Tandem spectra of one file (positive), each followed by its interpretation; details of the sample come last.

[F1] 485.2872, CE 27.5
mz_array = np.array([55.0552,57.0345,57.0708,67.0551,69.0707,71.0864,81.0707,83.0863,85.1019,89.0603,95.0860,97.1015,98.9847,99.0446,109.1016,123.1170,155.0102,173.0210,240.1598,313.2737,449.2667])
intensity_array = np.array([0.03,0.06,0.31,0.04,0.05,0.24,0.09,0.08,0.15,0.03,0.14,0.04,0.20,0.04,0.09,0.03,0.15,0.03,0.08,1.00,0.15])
ann = ["","C3H5O+","C4H9+","C5H7+","C5H9+","C5H11+","C6H9+","C6H11+","C6H13+","","C7H11+","C7H13+","H4O4P+","C5H7O2+","C8H13+","","C3H8O5P+","","","C19H37O3+","C22H42O7P+ (loss of 2 H2O)"]
Assignment: Tentatively the lipid LPG 16:0 (C22H45O9P, [M+H]+).

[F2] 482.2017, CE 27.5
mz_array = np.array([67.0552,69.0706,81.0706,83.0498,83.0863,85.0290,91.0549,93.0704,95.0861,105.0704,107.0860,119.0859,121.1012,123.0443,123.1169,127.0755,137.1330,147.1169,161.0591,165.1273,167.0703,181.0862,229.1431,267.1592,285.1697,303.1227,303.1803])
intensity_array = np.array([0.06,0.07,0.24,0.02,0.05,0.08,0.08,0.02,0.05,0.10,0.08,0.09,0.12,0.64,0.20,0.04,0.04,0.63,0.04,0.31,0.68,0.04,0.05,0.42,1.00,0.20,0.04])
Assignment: Formula candidates: C23H32NO10+ (92% of fragment height). If right, neutral C23H28O10, [M+NH4]+. If C23H32NO10+: fragments: 303.1227 C17H19O5+, 285.1697 C15H25O5+, 267.1592 C15H23O4+, 229.1431 C12H21O4+, 167.0703 C9H11O3+, 165.1273 C11H17O+, 147.1169 C11H15+, 123.1169 C9H15+, 123.0443 C7H7O2+, 121.1012 C9H13+, 119.0859 C9H11+, 107.0860 C8H11+, 105.0704 C8H9+, 95.0861 C7H11+, 91.0549 C7H7+, 85.0290 C4H5O2+, 83.0863 C6H11+, 81.0706 C6H9+, 69.0706 C5H9+, 67.0552 C5H7+. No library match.

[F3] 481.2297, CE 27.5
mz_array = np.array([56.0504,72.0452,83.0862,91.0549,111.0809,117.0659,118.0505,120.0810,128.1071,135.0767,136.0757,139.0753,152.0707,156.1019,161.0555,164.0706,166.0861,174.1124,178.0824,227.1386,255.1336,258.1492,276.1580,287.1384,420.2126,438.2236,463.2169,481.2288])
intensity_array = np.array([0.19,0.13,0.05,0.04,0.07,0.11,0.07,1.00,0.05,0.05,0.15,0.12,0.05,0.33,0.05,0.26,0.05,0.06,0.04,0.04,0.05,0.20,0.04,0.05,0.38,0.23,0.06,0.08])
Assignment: Neutral losses: HNCO to 438.2236. By mass alone: 156.1019 C8H14NO2+, 152.0707 C8H10NO2+, 136.0757 C8H10NO+, 120.0810 C8H10N+, 118.0505 C4H8NO3+, 117.0659 C4H9N2O2+, 111.0809 C7H11O+, 83.0862 C6H11+. Possible markers: 136.0757 (tyrosine immonium), 120.0810 (phenylalanine immonium). Formula candidates: C22H33N4O8+ (86% of fragment height). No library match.

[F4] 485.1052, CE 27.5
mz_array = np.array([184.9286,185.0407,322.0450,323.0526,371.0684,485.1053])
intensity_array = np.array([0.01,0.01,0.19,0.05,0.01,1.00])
ann = ["","","C16H11NaO6+•","C16H12NaO6+","","C22H22NaO11+ precursor"]
Assignment: Tentatively COc1cc(O)c2c(=O)c(OC3OC(CO)C(O)C(O)C3O)c(-c3ccc(O)cc3)oc2c1 or a related isomer (C22H22O11, [M+Na]+).
Chance of each structure for C22H22O11 [M+Na]+: COc1cc(O)c2c(=O)c(OC3OC(CO)C(O)C(O)C3O)c(-c3ccc(O)cc3)oc2c1 0.13; 4-methoxy-kaempferol-3-O-hexoside, COc1ccc(-c2oc3cc(O)cc(O)c3c(=O)c2OC2OC(CO)C(O)C(O)C2O)cc1 0.06; something else 0.81

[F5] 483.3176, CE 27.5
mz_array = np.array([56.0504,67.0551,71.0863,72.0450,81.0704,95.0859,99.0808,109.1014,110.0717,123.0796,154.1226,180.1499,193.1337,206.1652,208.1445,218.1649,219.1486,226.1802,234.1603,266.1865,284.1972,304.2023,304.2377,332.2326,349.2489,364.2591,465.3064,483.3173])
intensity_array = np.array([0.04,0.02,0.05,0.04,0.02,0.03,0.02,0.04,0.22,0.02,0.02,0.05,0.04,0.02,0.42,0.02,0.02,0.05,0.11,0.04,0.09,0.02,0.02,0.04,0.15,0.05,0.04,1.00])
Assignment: By mass alone: 110.0717 C5H8N3+, 109.1014 C8H13+, 95.0859 C7H11+, 72.0450 C3H6NO+. Possible markers: 110.0717 (histidine immonium). Formula candidates: C24H43N4O6+ (92% of fragment height). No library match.

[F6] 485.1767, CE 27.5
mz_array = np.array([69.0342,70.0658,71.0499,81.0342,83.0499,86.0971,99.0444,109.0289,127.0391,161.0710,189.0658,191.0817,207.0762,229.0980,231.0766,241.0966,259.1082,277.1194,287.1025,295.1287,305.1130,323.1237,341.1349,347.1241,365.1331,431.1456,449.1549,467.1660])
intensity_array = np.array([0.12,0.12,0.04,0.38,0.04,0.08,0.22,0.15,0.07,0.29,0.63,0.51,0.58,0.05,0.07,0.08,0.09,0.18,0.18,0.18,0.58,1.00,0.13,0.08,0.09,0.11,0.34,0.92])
ann = ["C4H5O+","C4H8N+","C4H7O+","C5H5O+","C5H7O+","C5H12N+","C5H7O2+","C6H5O2+","C6H7O3+","C9H9N2O+","C10H9N2O2+","C10H11N2O2+","C10H11N2O3+","C13H13N2O2+","C12H11N2O3+","C14H13N2O2+","C14H15N2O3+","C14H17N2O4+","C15H15N2O4+","C14H19N2O5+","C15H17N2O5+","C15H19N2O6+","C15H21N2O7+","C17H19N2O6+","","C21H23N2O8+ (loss of 3 H2O)","C21H25N2O9+ (loss of 2 H2O)","C21H27N2O10+ (loss of H2O)"]
Assignment: Ion C21H29N2O11+, likely [M+H]+ of C21H28N2O11; structure open.

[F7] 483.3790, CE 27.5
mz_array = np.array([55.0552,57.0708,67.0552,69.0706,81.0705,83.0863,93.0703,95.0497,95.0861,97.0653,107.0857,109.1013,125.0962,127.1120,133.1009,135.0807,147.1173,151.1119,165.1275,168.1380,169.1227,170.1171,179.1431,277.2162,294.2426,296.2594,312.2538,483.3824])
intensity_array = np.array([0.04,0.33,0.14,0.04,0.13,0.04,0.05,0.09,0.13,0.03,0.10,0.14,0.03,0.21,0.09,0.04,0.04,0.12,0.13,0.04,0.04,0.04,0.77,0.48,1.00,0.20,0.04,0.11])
ann = ["","C4H9+","C5H7+","C5H9+","C6H9+","C6H11+","C7H9+","C6H7O+","C7H11+","","C8H11+","C8H13+","","C8H15O+","C10H13+","","","C10H15O+","C11H17O+","","","","C12H19O+","C18H29O2+","C18H32NO2+","C18H34NO2+","","C27H51N2O5+ precursor"]
Assignment: Tentative composition C27H51N2O5+.

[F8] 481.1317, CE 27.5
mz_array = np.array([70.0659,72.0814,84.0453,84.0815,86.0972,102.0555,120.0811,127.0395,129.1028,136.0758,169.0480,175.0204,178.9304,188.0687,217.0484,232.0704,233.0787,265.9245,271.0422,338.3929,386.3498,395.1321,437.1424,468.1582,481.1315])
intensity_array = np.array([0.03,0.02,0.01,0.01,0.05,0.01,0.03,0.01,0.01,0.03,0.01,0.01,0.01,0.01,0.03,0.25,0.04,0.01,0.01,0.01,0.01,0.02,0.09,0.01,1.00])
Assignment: Neutral losses: CO2 to 437.1424. By mass alone: 136.0758 C8H10NO+, 120.0811 C8H10N+, 86.0972 C5H12N+, 72.0814 C4H10N+. Possible markers: 86.0972 (leucine or isoleucine immonium). Formula: undetermined. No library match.

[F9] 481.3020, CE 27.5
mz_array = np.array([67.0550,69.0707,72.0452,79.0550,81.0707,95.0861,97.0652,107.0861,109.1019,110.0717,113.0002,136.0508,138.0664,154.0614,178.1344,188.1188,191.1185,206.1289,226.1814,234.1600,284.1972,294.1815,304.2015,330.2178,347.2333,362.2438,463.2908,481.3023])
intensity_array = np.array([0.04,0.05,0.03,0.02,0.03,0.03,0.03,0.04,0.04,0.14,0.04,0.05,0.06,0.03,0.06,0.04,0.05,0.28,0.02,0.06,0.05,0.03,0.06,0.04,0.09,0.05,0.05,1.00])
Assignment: Formula candidates: C24H41N4O6+ (83% of fragment height). If right, neutral C24H40N4O6, [M+H]+. If C24H41N4O6+: peaks explained: 463.2908 C24H39N4O5+, 362.2438 C20H32N3O3+, 347.2333 C20H31N2O3+, 330.2178 C19H28N3O2+, 304.2015 C17H26N3O2+, 294.1815 C15H24N3O3+, 284.1972 C14H26N3O3+, 234.1600 C13H20N3O+, 226.1814 C13H24NO2+, 206.1289 C11H16N3O+, 191.1185 C11H15N2O+, 188.1188 C11H14N3+, 178.1344 C10H16N3+, 154.0614 C6H8N3O2+, 138.0664 C6H8N3O+, 136.0508 C6H6N3O+, 110.0717 C5H8N3+, 109.1019 C8H13+, 107.0861 C8H11+, 97.0652 C6H9O+, 95.0861 C7H11+, 81.0707 C6H9+, 79.0550 C6H7+, 72.0452 C3H6NO+, 69.0707 C5H9+, 67.0550 C5H7+. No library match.

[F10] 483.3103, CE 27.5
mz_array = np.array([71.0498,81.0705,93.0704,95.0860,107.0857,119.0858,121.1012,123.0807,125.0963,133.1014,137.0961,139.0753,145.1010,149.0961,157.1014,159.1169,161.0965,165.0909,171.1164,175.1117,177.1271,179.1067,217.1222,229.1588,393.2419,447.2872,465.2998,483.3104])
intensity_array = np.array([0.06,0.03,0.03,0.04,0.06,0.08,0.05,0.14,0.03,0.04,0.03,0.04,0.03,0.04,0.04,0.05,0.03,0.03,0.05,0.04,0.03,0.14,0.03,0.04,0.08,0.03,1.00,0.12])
ann = ["C4H7O+","","","","C8H11+","C9H11+","C9H13+","C8H11O+","","","","C8H11O2+","","","","C12H15+","","","C13H15+","C12H15O+","","C11H15O2+","","C16H21O+","C26H33O3+ (loss of C4H10O2)","","C30H41O4+ (loss of H2O)","C30H43O5+ precursor"]
Assignment: Tentative composition C30H43O5+. This spectrum alone may not be enough to confirm it.

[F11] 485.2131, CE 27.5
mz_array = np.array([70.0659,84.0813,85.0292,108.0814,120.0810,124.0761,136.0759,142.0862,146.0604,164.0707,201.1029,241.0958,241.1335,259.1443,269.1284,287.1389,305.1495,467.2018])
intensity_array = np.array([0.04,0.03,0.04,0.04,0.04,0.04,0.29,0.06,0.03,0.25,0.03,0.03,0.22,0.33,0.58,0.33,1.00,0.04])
ann = ["","","C4H5O2+","","","","C8H10NO+","C7H12NO2+","","C9H10NO2+","","","C15H17N2O+","C15H19N2O2+","","C16H19N2O3+","C16H21N2O4+","C22H31N2O9+ (loss of H2O)"]
Assignment: Ion C22H33N2O10+, likely [M+H]+ of C22H32N2O10; structure open.

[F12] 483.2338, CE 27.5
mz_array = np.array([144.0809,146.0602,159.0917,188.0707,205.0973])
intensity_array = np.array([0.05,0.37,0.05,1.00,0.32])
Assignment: Formula candidates: C23H35N2O9+ (100% of fragment height). If C23H35N2O9+: main product ions: 205.0973 C11H13N2O2+, 188.0707 C11H10NO2+, 159.0917 C10H11N2+, 146.0602 C9H8NO+, 144.0809 C10H10N+. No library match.

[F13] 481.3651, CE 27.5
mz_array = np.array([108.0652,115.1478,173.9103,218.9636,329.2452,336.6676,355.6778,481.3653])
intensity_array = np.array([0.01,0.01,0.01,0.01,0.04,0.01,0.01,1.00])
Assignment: By mass alone: 115.1478 C8H19+, 108.0652 C3H10NO3+. Formula: undetermined. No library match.

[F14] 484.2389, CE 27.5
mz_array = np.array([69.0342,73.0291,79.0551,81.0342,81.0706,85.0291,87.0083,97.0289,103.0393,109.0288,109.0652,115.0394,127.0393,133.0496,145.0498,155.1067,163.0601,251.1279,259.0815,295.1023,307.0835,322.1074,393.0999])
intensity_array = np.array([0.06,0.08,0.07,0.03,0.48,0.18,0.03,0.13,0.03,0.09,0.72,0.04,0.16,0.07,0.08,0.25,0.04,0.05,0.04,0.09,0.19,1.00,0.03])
ann = ["C4H5O+","C3H5O2+","C6H7+","","C6H9+","C4H5O2+","","C5H5O2+","","C6H5O2+","C7H9O+","C5H7O3+","C6H7O3+","C5H9O4+","C6H9O4+","C9H15O2+","","C14H19O4+","","C11H19O9+","","",""]
Assignment: Ion C20H38NO12+, likely [M+NH4]+ of C20H34O12; structure open.

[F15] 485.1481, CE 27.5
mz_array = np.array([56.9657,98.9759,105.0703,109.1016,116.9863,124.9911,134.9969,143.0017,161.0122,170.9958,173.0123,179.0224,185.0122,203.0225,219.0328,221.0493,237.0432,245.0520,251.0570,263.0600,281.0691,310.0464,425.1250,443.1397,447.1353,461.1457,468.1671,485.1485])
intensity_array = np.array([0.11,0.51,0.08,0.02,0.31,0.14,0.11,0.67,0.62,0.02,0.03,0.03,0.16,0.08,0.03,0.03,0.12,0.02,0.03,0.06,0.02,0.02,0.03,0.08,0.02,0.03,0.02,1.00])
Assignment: Neutral losses: C2H2O to 443.1397. By mass alone: 105.0703 C8H9+. Formula: undetermined. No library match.

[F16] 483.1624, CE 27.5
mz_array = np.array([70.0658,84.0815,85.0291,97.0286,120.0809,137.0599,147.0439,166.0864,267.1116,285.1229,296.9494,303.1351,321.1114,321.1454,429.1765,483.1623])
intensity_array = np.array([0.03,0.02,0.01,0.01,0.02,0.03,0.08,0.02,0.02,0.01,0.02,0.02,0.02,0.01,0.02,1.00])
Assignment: Neutral losses: C6H10O5 to 321.1114. By mass alone: 120.0809 C8H10N+, 97.0286 C5H5O2+, 85.0291 C4H5O2+, 84.0815 C5H10N+, 70.0658 C4H8N+. Possible markers: 120.0809 (phenylalanine immonium), 84.0815 (lysine or pipecolate immonium), 70.0658 (proline immonium). Formula: undetermined. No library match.

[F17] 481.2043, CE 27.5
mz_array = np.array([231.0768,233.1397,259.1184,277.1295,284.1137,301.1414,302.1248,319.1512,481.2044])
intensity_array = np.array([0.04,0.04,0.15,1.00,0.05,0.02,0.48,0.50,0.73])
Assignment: Neutral losses: C6H10O5 to 319.1512. Formula: undetermined. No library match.

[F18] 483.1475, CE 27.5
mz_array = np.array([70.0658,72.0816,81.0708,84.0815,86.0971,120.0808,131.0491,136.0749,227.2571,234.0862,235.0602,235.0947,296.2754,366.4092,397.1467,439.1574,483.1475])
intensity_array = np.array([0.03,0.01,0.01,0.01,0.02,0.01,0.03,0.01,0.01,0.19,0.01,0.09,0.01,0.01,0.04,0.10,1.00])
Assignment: Neutral losses: CO2 to 439.1574, C3H2O3 to 397.1467. By mass alone: 120.0808 C8H10N+, 86.0971 C5H12N+, 84.0815 C5H10N+, 70.0658 C4H8N+. Possible markers: 70.0658 (proline immonium). Formula: undetermined. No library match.

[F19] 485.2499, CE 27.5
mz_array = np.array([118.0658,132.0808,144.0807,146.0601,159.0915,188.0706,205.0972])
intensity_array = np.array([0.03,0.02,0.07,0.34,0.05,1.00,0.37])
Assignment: By mass alone: 144.0807 C10H10N+. Formula candidates: C23H37N2O9+ (93% of fragment height); C24H41N2O4S2+ (93% of fragment height). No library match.

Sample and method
Study organism: Astragalus membranaceus
Acquired on: Q Exactive
Study: Reference metabolome of Astragalus membranaceus, several tissues, redundant spectra removed
